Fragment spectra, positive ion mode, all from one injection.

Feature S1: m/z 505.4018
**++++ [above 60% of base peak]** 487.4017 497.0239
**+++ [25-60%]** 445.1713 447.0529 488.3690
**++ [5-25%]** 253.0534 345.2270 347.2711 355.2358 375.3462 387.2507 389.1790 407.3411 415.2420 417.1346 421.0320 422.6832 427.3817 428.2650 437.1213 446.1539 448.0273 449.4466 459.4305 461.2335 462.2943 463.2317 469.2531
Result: Ion formula probably C30H53N2O4+. This scan alone may not settle the call. RT = 31.7 min

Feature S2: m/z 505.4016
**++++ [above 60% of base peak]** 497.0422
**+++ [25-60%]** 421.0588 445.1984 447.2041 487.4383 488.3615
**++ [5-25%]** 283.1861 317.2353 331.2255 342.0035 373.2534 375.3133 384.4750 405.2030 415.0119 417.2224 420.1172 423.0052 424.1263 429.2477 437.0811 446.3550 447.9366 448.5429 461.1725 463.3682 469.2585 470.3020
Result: Ion formula probably C30H53N2O4+. This scan alone may not settle the call. RT = 31.9 min

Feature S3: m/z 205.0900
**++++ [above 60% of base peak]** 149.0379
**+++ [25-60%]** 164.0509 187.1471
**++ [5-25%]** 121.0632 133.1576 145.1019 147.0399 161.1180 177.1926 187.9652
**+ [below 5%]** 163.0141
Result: Formula: undetermined. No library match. RT = 31.6 min

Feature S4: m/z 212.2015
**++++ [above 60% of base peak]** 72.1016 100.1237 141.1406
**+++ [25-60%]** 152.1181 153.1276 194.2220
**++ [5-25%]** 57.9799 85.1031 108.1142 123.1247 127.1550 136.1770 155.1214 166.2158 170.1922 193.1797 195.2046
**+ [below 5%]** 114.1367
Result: Ion formula probably C13H26NO+. This scan alone may not settle the call. RT = 31.7 min

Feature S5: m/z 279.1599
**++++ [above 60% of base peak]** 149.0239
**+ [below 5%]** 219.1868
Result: Likely formula C16H22O4 ([M+H]+, ion C16H23O4+). (p = 0.84). RT = 31.6 min.
Peak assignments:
- m/z 149.0239 C8H5O3+
Ranked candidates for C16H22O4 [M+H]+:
- 0.34 Dibutyl phthalate, CCCCOC(=O)c1ccccc1C(=O)OCCCC
- 0.06 Octyl hydrogen phthalate, CCCCCCCCOC(=O)c1ccccc1C(=O)O
- 0.06 Diisobutyl phthalate, CC(C)COC(=O)c1ccccc1C(=O)OCC(C)C
- 0.54 none of these

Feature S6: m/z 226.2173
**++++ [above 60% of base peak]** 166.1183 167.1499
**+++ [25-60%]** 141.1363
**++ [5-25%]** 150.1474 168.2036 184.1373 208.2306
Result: Ion formula probably C14H28NO+. This scan alone may not settle the call. RT = 31.5 min

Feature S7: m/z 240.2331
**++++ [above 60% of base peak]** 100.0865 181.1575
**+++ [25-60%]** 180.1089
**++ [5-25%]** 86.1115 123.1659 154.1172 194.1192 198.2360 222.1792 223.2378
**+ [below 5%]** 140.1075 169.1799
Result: Ion formula probably C15H30NO+. This scan alone may not settle the call. RT = 31.7 min

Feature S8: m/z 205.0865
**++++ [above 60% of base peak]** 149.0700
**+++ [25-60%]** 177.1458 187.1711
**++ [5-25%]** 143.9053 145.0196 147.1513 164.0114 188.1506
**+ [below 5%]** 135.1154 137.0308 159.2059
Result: Composition C12H13O3+; not identified further. This scan alone may not settle the call. Much of the strong signal is not assigned to this ion. RT = 31.9 min

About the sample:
Sample origin: Homo sapiens
Instrument: LTQ Velos ETD
Method: LC-MS/MS lipidomics, positive mode
Clinical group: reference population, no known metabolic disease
Material: cerebrospinal fluid
Title: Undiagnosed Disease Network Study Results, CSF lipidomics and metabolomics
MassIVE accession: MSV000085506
